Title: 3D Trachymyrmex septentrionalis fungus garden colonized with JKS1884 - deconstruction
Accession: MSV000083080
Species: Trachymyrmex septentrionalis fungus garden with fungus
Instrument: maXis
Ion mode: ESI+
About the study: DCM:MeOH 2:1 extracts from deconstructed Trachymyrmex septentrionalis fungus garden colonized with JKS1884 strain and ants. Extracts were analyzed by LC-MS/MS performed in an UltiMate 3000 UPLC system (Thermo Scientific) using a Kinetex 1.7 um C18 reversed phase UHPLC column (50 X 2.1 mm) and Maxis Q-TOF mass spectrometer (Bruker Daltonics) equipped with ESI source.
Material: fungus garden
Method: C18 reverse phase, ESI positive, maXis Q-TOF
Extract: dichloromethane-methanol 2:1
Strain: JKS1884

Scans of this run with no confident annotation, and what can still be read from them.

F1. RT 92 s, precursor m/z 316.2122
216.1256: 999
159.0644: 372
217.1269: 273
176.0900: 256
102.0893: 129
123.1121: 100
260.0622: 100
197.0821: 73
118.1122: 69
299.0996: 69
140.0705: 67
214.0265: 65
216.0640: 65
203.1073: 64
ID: Tentative composition C16H30NO5+. A better scan would help confirm this. Much of the strong signal is not assigned to this ion.

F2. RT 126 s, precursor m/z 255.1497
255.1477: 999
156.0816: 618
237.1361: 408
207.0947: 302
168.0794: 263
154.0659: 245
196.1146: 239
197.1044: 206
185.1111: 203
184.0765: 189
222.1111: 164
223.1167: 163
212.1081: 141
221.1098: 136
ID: By mass alone: 156.0816 C11H10N+.

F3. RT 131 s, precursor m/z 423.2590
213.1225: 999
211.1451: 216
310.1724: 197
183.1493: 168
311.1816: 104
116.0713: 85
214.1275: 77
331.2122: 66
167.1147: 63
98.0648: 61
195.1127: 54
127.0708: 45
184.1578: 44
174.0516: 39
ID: Composition C21H35N4O5+; not identified further. A better scan would help confirm this.

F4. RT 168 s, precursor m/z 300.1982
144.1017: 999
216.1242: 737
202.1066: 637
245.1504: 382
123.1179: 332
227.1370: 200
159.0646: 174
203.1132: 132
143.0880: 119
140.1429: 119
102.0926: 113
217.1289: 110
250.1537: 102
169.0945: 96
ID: By mass alone: 140.1429 C9H18N+, 123.1179 C9H15+.

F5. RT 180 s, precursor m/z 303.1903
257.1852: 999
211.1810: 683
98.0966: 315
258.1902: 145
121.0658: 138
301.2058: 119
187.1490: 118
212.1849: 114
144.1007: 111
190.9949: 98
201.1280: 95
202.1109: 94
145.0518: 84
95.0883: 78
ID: Likely formula C14H26N2O5 ([M+H]+, ion C14H27N2O5+). Estimated probability 0.72.
Annotated peaks: 98.0966 = C6H12N+; 121.0658 = C8H9O+ loss of C6H18N2O4; 211.1810 = C12H23N2O+ loss of C2H4O4; 257.1852 = C13H25N2O3+ loss of CH2O2

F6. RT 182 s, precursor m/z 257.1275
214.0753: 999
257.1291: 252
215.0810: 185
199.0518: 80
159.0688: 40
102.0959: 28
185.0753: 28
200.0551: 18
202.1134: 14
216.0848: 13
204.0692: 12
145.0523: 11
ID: Composition C15H17N2O2+; not identified further. A better scan would help confirm this.

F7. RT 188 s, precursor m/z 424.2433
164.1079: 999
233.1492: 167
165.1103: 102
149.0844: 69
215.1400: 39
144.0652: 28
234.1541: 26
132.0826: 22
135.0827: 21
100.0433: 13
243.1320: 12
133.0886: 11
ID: Likely formula C21H33N3O6 ([M+H]+, ion C21H34N3O6+). Estimated probability 0.83.
Annotated peaks: 164.1079 = C10H14NO+; 233.1492 = C10H21N2O4+ loss of C11H13NO2

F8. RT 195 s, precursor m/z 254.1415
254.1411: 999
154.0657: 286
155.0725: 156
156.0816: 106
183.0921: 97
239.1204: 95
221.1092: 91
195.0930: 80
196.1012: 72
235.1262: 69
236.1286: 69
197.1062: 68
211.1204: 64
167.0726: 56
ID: No confident match or formula.

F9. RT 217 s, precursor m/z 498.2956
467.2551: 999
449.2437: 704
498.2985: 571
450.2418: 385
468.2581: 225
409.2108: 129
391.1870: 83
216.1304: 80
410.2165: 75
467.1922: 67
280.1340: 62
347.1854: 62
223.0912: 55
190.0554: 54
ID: Tentative composition C28H40N3O5+. Estimated probability 0.61.
Annotated peaks: 280.1340 = C18H18NO2+; 347.1854 = C20H27O5+ loss of C8H13N3; 409.2108 = C24H29N2O4+ loss of C4H11NO; 449.2437 = C27H33N2O4+ loss of CH7NO; 467.2551 = C27H35N2O5+ loss of CH5N; 498.2985 = precursor

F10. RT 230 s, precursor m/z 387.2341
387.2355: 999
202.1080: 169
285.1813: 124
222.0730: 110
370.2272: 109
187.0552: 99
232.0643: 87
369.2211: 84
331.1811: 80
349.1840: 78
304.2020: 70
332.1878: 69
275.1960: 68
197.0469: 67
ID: Composition C18H36NaO7+; not identified further. A better scan would help confirm this.

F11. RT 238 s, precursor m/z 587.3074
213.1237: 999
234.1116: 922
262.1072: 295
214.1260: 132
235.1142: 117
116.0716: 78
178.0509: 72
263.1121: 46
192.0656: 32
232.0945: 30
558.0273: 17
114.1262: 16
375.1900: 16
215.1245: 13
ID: Tentative composition C30H43N4O8+. Another ion of the same compound would help confirm this. Estimated probability 0.87.
Annotated peaks: 116.0716 = C5H10NO2+; 178.0509 = C9H8NO3+; 213.1237 = C10H17N2O3+; 262.1072 = C14H16NO4+

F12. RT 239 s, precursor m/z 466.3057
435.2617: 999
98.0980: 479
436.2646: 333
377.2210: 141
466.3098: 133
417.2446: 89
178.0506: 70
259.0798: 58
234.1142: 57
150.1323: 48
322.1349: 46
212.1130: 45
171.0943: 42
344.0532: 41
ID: Likely formula C28H39N3O3 ([M+H]+, ion C28H40N3O3+).

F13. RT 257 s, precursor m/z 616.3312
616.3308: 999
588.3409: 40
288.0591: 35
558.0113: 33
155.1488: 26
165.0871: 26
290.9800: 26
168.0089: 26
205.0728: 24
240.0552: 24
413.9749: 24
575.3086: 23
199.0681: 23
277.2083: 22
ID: Likely formula C29H47N5O8 ([M+Na]+, ion C29H47N5NaO8+). Another ion of the same compound would help confirm this. Estimated probability 0.84.
Annotated peaks: 165.0871 = C5H13N2O4+; 205.0728 = C9H9N4O2+; 588.3409 = C28H47N5NaO7+ loss of CO; 616.3308 = precursor

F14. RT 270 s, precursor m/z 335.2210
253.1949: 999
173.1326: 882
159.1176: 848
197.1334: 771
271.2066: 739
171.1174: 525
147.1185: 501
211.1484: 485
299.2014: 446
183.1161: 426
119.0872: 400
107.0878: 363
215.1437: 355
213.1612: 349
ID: Likely formula C20H30O4 ([M+H]+, ion C20H31O4+). Estimated probability 0.87.
Annotated peaks: 159.1176 = C12H15+ loss of C8H16O4; 171.1174 = C13H15+ loss of C7H16O4; 173.1326 = C13H17+ loss of C7H14O4; 183.1161 = C14H15+ loss of C6H16O4; 215.1437 = C15H19O+ loss of C5H12O3; 253.1949 = C19H25+ loss of CH6O4; 271.2066 = C19H27O+ loss of CH2O2 + H2O; 299.2014 = C20H27O2+ loss of 2 H2O

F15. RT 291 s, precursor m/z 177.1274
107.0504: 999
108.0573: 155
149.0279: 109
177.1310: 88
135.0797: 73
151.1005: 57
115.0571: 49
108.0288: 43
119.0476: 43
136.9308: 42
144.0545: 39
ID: Tentative composition C12H17O+. The call may need more than this one scan.

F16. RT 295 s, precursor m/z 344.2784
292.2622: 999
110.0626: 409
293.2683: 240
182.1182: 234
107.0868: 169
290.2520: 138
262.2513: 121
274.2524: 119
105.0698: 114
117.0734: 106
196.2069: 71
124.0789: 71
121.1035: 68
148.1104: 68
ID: Composition C19H38NO4+; not identified further.

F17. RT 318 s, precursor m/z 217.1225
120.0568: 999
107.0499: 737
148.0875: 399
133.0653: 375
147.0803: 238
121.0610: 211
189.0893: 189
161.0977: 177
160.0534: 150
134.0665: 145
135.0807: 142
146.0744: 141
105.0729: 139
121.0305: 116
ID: Tentative composition C14H17O2+. Estimated probability 0.83.
Annotated peaks: 107.0499 = C7H7O+ loss of C7H10O; 120.0568 = C8H8O+•; 133.0653 = C9H9O+ loss of C5H8O; 135.0807 = C9H11O+ loss of C5H6O; 147.0803 = C10H11O+ loss of C4H6O

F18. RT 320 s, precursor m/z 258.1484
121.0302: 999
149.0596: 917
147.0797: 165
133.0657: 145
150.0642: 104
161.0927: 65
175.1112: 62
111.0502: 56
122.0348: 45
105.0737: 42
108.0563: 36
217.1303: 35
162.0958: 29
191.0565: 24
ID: Tentative composition C16H20NO2+. Another ion of the same compound would help confirm this.

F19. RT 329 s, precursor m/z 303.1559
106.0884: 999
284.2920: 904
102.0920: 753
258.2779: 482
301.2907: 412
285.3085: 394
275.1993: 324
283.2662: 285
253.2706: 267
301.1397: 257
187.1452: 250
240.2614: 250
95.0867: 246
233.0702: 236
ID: Tentative composition C16H24NaO4+. A better scan would help confirm this.

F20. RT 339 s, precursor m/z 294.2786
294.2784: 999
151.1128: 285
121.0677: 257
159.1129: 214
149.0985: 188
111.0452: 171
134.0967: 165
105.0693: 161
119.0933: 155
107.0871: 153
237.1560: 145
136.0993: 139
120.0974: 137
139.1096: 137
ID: Composition C19H36NO+; not identified further.

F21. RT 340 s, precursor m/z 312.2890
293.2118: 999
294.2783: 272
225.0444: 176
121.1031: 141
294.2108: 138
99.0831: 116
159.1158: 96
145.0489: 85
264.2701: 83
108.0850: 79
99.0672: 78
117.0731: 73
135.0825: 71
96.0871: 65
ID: Composition C19H38NO2+; not identified further. Much of the strong signal is not assigned to this ion.

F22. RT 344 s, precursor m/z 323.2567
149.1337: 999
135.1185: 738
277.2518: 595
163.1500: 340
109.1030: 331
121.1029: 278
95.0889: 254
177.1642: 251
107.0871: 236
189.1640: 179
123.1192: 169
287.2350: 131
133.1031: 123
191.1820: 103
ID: Composition C20H35O3+; not identified further. A better scan would help confirm this. Much of the strong signal is not assigned to this ion.

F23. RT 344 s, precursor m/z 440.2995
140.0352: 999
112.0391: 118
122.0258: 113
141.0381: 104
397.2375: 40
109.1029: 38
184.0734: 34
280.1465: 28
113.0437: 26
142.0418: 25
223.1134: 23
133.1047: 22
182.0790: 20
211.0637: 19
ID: By mass alone: 140.0352 C6H6NO3+, 112.0391 C5H6NO2+.

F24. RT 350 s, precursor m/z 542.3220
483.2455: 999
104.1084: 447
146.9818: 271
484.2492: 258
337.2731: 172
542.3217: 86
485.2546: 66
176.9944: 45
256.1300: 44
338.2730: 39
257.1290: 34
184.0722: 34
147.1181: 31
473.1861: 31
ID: Composition C26H50NNaO7P+; not identified further.

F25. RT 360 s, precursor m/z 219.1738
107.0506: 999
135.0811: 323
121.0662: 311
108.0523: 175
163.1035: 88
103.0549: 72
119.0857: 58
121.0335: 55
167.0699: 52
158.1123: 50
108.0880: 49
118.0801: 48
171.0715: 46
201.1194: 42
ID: Tentative composition C15H23O+. A better scan would help confirm this.

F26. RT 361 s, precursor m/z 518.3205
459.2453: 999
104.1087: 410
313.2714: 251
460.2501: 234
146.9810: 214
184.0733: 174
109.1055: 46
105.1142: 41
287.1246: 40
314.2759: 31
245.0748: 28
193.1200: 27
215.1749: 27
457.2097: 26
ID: Composition C24H50NNaO7P+; not identified further. A better scan would help confirm this.

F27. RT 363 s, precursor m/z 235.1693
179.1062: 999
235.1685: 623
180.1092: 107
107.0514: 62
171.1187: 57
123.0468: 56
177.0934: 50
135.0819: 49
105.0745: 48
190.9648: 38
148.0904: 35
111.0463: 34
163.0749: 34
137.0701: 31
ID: Likely formula C15H22O2 ([M+H]+, ion C15H23O2+). A better scan would help confirm this. Estimated probability 0.87.
Annotated peaks: 179.1062 = C11H15O2+ loss of C4H8; 235.1685 = precursor
Structure candidates for C15H22O2 [M+H]+, most likely first: CCc1ccc(C(=O)OC(CC)C(C)C)cc1: 0.15; something else: 0.85

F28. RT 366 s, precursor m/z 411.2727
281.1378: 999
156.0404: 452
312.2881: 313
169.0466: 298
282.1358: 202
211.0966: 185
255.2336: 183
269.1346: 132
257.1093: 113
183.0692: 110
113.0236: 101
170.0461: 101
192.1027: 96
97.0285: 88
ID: By mass alone: 113.0236 C5H5O3+.

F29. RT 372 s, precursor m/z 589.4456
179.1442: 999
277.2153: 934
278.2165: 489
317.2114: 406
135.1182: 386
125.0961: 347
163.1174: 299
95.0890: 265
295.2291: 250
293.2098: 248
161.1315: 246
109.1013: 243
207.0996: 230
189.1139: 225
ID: Composition C36H61O6+; not identified further. A better scan would help confirm this.
